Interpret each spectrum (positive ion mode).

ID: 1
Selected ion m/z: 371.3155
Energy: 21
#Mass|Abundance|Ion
57.070|14.6|C4H9+ from *CCCC
73.047|13.4|
111.044|43.8|C6H7O2+
128.920|11.3|
129.055|100.0|C6H9O3+
147.065|29.9|C6H11O4+
241.180|14.6|C14H25O3+ from *C(=O)CCCCC(=O)OCC(CC)CCCC
259.191|16.8|C14H27O4+ from *OC(=O)CCCCC(=O)OCC(CC)CCCC
285.009|15.2|
285.232|9.4|
355.070|32.7|
356.069|12.0|
371.314|20.5|C22H43O4+ precursor
-> [M+H]+ of C22H42O4, probably Di(2-ethylhexyl) adipate, CCCCC(CC)COC(=O)CCCCC(=O)OCC(CC)CCCC. Class: Fatty Acyls. (p = 0.89). RT 13.3 min.
Chance of each structure for C22H42O4 [M+H]+: Di(2-ethylhexyl) adipate, CCCCC(CC)COC(=O)CCCCC(=O)OCC(CC)CCCC, p=0.89 | Dioctyl adipate, CCCCCCCCOC(=O)CCCCC(=O)OCCCCCCCC, p=0.03 | other, p=0.08

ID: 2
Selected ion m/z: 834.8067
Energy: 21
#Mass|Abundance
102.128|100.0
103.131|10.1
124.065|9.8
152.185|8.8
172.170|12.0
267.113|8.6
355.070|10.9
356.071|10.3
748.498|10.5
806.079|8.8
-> Formula: undetermined. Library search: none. RT 13.4 min.

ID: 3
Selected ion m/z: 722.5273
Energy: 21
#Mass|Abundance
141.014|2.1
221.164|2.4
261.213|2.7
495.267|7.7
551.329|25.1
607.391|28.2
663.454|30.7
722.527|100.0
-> Precursor loses C3H9N to 663.454. Formula: undetermined. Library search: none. RT 13.3 min.

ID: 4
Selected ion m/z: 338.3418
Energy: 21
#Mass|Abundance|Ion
111.117|0.5|C8H15+
203.085|2.3|
256.263|8.6|C16H34NO+
303.305|0.5|C22H39+
321.315|1.8|C22H41O+
338.342|100.0|C22H44NO+ precursor
-> Likely formula C22H43NO ([M+H]+, ion C22H44NO+). (p = 0.96). RT 13.3 min.

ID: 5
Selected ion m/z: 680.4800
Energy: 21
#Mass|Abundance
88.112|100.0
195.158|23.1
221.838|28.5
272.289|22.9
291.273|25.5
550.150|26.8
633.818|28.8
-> The ion is C42H67NO4P+. This ion alone may not settle the call. Some main peaks are unassigned, so the spectrum may be mixed. RT 13.4 min.

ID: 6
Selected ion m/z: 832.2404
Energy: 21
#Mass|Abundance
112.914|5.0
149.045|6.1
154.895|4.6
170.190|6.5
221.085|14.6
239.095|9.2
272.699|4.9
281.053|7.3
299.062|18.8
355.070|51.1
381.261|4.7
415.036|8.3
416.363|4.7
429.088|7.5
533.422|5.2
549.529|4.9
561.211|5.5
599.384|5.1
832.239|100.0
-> Formula: undetermined. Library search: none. RT 13.3 min.

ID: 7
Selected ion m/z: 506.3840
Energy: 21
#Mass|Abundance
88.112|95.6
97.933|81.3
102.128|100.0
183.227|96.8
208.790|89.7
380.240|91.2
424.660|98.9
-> Ion formula probably C30H52NO5+. Some main peaks are unassigned, so the spectrum may be mixed. RT 13.3 min.

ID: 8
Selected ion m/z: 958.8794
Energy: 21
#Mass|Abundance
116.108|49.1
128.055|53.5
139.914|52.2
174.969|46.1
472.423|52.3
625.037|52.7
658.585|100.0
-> Ion formula probably C61H116NO6+. RT 13.3 min.

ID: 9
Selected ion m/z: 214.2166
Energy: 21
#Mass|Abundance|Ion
112.868|1.5|
141.000|3.4|
154.159|27.9|C10H20N+
157.025|1.4|
158.027|5.3|
170.834|1.5|
203.982|1.5|
212.175|1.5|
214.217|100.0|C13H28NO+ precursor
-> The ion is C13H28NO+. A better scan would help confirm this. (p = 0.92). RT 13.4 min.

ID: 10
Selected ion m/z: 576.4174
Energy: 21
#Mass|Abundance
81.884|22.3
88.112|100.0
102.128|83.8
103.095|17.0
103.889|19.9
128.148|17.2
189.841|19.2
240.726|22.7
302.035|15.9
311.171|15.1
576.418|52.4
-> Formula: undetermined. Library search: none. RT 13.3 min.

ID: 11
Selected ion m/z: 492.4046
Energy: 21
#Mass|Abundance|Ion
83.882|1.1|
85.101|4.3|C6H13+
102.128|100.0|
161.183|1.2|
191.215|1.2|
236.786|1.2|
262.135|1.3|
448.944|1.2|
492.404|7.7|C30H54NO4+ precursor
-> Ion formula probably C30H54NO4+. A better scan would help confirm this. (p = 0.80). RT 13.3 min.

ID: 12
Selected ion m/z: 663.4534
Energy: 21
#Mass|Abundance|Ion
439.204|5.0|C26H32O4P+
495.265|56.7|C30H40O4P+
496.271|2.0|
551.328|63.8|C34H48O4P+
552.331|3.0|
607.391|50.1|C38H56O4P+
608.392|2.3|
663.453|100.0|C42H64O4P+ precursor
-> [M+H]+ of C42H63O4P, probably Tris(2,4-di-tert-butylphenyl)phosphate, CC(C)(C)c1ccc(OP(=O)(Oc2ccc(C(C)(C)C)cc2C(C)(C)C)Oc2ccc(C(C)(C)C)cc2C(C)(C)C)c(C(C)(C)C)c1. Class: Organic phosphoric acids and derivatives. (p = 0.81). RT 13.4 min.
Chance of each structure for C42H63O4P [M+H]+: Tris(2,4-di-tert-butylphenyl)phosphate, CC(C)(C)c1ccc(OP(=O)(Oc2ccc(C(C)(C)C)cc2C(C)(C)C)Oc2ccc(C(C)(C)C)cc2C(C)(C)C)c(C(C)(C)C)c1, p=0.81 | other, p=0.19

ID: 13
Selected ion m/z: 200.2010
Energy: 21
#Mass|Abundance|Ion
74.096|0.7|
140.143|31.6|C9H18N+
168.175|0.8|
200.201|100.0|C12H26NO+ precursor
-> Likely formula C12H25NO ([M+H]+, ion C12H26NO+). (p = 0.76). RT 13.4 min.

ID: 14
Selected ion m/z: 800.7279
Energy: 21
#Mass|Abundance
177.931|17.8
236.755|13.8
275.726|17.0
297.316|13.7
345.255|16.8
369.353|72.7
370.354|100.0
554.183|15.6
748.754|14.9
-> Ion formula probably C55H94NO2+. Some main peaks are unassigned, so the spectrum may be mixed. RT 13.3 min.

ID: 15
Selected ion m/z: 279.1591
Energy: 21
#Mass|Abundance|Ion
57.070|6.5|C4H9+
59.049|1.1|
71.085|7.8|C5H11+
149.023|100.0|C8H5O3+
167.034|34.8|C8H7O4+
279.159|6.3|C16H23O4+ precursor
-> Tentatively MEHP, CCCCC(CC)COC(=O)c1ccccc1C(=O)O (C16H22O4, [M+H]+). Class: Benzene and substituted derivatives. (p = 0.67). RT 13.3 min.
Chance of each structure for C16H22O4 [M+H]+: MEHP, CCCCC(CC)COC(=O)c1ccccc1C(=O)O, p=0.67 | Octyl hydrogen phthalate, CCCCCCCCOC(=O)c1ccccc1C(=O)O, p=0.04 | other, p=0.29

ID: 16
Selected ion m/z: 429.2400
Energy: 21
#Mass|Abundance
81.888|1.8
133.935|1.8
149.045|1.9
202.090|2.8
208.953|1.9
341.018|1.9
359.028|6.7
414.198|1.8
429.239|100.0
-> Likely siloxane background ion. A better scan would help confirm this. (p = 0.93). RT 13.3 min.

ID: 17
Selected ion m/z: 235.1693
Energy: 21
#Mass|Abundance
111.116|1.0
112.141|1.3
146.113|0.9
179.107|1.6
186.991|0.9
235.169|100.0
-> Ion formula probably C15H23O2+. RT 13.3 min.

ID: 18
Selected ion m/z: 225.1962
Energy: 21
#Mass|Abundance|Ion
88.112|0.6|C5H14N+
100.112|4.9|C6H14N+
102.128|6.0|C6H16N+
203.086|2.6|
209.086|0.6|
225.196|100.0|C13H25N2O+ precursor
-> Ion formula probably C13H25N2O+. (p = 0.54). RT 13.4 min.
Chance of each structure for C13H24N2O [M+H]+: Dicyclohexylurea, O=C(NC1CCCCC1)NC1CCCCC1, p=0.36 | other, p=0.64

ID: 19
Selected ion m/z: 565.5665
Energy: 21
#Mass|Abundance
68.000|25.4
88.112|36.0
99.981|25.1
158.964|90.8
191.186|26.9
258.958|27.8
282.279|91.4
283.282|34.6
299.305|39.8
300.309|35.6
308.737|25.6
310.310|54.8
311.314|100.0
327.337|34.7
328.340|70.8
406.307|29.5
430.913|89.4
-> The ion is C36H73N2O2+. Some main peaks are unassigned, so the spectrum may be mixed. RT 13.3 min.

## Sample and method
Organism or sample type: Homo sapiens; human cytomegalovirus
Mass spectrometer: Thermo Orbitrap Exploris 240
Material: cultured primary fibroblast cells
Treatment: HCMV infection with vehicle (water)
Time: 72 hours post infection
Method: positive mode, reversed phase C18
Strain: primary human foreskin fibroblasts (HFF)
Sample: dna synthesis inhibtor: H20 Time
Title: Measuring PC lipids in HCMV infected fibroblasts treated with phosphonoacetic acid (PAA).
